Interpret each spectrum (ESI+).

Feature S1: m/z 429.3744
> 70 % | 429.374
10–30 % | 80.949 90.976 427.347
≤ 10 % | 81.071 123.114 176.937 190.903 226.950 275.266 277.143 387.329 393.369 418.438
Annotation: Best ion formula, uncertain: C29H49O2+. A better scan would help confirm this. Eluted at 8.4 min.

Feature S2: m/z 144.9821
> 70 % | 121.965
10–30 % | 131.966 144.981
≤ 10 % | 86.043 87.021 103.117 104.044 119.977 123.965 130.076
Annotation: Reads as inorganic or metal-containing ion. (p = 0.80). Eluted at 8.4 min.

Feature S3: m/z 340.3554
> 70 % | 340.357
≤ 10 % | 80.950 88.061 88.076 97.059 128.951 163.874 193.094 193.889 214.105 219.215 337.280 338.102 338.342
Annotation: Best ion formula, uncertain: C22H46NO+. A better scan would help confirm this. Eluted at 8.5 min.

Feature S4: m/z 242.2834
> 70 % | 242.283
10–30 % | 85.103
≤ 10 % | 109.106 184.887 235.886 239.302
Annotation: Best ion formula, uncertain: C16H36N+. Eluted at 8.5 min.

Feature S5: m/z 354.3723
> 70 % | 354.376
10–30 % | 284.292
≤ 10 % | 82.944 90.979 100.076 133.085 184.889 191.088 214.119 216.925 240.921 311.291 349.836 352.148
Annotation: Best ion formula, uncertain: C23H48NO+. A better scan would help confirm this. Eluted at 8.5 min.

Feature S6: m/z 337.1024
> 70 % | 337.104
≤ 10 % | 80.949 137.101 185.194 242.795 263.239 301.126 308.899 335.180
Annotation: Best ion formula, uncertain: C18H18NaO5+. A better scan would help confirm this. Eluted at 8.6 min.

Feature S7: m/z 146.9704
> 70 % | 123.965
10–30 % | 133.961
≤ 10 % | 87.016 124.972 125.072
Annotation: Reads as inorganic or metal-containing ion. (p = 0.80). Eluted at 8.6 min.

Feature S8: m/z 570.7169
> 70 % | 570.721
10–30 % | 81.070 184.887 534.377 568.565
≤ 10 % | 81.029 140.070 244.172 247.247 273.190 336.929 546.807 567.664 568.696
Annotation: Low-mass fragments fit 81.070 C6H9+. Eluted at 8.6 min.

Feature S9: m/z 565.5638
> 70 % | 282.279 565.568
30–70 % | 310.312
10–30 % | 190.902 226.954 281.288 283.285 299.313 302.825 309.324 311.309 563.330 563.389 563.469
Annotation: Ion formula C36H73N2O2+; adduct and structure open. A better scan would help confirm this. Eluted at 8.7 min.

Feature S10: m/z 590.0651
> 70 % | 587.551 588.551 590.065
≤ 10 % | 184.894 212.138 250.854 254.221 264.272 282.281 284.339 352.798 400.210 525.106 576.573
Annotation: Reads as inorganic or metal-containing ion. (p = 0.80). Eluted at 8.8 min.

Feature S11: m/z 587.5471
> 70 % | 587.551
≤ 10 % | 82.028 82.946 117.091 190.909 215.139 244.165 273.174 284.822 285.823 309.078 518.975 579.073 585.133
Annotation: Best ion formula, uncertain: C36H72N2NaO2+. This ion alone may not settle the call. Eluted at 8.8 min.

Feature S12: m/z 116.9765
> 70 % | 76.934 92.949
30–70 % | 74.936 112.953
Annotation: Reads as inorganic or metal-containing ion. A better scan would help confirm this. (p = 0.53). Eluted at 8.8 min.

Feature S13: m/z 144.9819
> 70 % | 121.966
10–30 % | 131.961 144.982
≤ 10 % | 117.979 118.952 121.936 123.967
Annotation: Reads as inorganic or metal-containing ion. (p = 0.80). Eluted at 8.8 min.

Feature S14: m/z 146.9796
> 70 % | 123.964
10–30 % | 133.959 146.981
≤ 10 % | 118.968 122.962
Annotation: Reads as inorganic or metal-containing ion. (p = 0.80). Eluted at 8.9 min.

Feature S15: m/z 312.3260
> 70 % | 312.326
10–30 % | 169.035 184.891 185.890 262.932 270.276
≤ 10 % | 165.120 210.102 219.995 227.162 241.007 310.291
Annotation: Best ion formula, uncertain: C20H42NO+. A better scan would help confirm this. Eluted at 8.9 min.

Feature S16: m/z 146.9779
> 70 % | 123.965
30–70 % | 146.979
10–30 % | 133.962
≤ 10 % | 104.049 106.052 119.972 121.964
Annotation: Reads as inorganic or metal-containing ion. A better scan would help confirm this. (p = 0.60). Eluted at 8.9 min.

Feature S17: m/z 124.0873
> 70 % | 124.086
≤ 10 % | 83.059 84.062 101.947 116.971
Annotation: Best ion formula, uncertain: C6H10N3+. Eluted at 8.9 min.

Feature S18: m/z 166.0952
> 70 % | 124.086 [C6H10N3+ (loss of C2H2O)]
30–70 % | 166.096 [C8H12N3O+ precursor]
10–30 % | 149.084
≤ 10 % | 120.080 147.090 148.087 [C8H10N3+ (loss of H2O)] 164.146
Annotation: C8H12N3O+; most likely C8H11N3O as [M+H]+. No structure assigned. (p = 0.85). Eluted at 8.9 min.
Chance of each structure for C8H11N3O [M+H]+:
- CC(=O)Nc1ccc(C)c(N)n1 (in silico): 0.08
- CC(=O)Nc1cc(C)cc(N)n1 (in silico): 0.04
- CC(=O)Nc1nc(N)ccc1C (in silico): 0.03
- not listed: 0.85

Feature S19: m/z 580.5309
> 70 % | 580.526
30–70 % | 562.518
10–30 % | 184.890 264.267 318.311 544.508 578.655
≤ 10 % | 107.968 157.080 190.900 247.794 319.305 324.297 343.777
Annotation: Best ion formula, uncertain: C36H70NO4+. Eluted at 9.0 min.

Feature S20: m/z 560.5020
> 70 % | 262.253 [C18H32N+]
10–30 % | 80.944 158.963 184.888 226.951 263.215 282.276 308.136 310.309 [C20H40NO+] 343.774 488.962 524.483 [C36H62NO+ (loss of 2 H2O)] 542.515 543.479 [C36H63O3+ (loss of NH3)]
Annotation: Best ion formula, uncertain: C36H66NO3+. (p = 0.55). Eluted at 9.0 min.

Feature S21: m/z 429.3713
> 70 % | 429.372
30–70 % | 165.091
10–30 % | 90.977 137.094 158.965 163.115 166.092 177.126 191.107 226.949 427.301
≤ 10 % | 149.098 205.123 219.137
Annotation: Best ion formula, uncertain: C29H49O2+. Eluted at 9.1 min.

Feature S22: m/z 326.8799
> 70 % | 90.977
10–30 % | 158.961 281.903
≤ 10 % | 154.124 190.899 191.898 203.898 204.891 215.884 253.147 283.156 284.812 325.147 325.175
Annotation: Reads as inorganic or metal-containing ion. A better scan would help confirm this. (p = 0.65). Eluted at 9.1 min.

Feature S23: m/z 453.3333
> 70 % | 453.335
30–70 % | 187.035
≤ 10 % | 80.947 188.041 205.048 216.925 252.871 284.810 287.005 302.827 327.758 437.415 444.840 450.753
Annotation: Best ion formula, uncertain: C30H45O3+. A better scan would help confirm this. Eluted at 9.1 min.

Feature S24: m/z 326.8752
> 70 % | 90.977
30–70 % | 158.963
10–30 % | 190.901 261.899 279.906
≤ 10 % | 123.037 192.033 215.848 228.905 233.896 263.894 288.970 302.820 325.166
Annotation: Reads as inorganic or metal-containing ion. (p = 0.80). Eluted at 9.1 min.

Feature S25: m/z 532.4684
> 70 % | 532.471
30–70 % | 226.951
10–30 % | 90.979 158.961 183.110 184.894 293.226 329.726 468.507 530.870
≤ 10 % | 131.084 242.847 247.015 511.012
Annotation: Ion formula C32H63NNaO3+; adduct and structure open. This ion alone may not settle the call. Eluted at 9.2 min.

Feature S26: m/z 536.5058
> 70 % | 262.254 [C18H32N+] 518.496 [C34H64NO2+ (loss of H2O)]
30–70 % | 236.237 [C16H30N+] 444.381
10–30 % | 119.083 147.124 184.884 211.155 238.246 251.257 263.260 267.210 [C20H27+] 284.296 [C18H38NO+] 500.485 [C34H62NO+ (loss of 2 H2O)]
Annotation: C34H66NO3+; most likely C34H65NO3 as [M+H]+. No structure assigned. Class: Sphingolipids. (p = 0.81). Eluted at 9.2 min.

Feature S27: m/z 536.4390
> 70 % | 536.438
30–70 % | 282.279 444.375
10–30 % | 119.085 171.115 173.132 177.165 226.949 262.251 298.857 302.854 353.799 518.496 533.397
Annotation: Best ion formula, uncertain: C31H58N3O4+. This spectrum alone may not be enough to confirm it. Eluted at 9.3 min.

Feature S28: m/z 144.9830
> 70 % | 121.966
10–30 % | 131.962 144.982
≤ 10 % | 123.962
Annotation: Best ion formula, uncertain: C5H2N2NaS+. This spectrum alone may not be enough to confirm it. Much of the strong signal is not assigned to this ion. Eluted at 9.3 min.

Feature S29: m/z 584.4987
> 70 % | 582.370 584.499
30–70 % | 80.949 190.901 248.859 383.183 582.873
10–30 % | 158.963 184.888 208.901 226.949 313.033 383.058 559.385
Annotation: Ion formula C36H67NNaO3+; adduct and structure open. This ion alone may not settle the call. Much of the strong signal is not assigned to this ion. Eluted at 9.3 min.

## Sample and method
Sample origin: Homo sapiens
Mass spectrometer: impact
Preparation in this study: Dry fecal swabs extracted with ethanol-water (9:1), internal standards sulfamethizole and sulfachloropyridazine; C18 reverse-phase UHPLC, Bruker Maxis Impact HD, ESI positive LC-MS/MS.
Clinical group: healthy
Method: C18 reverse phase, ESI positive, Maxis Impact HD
Extract: ethanol-water (9:1)
Time: day 2
Material: feces
Dataset: Malawi Legume Study
Tags: Stool, metabolomics
Accession: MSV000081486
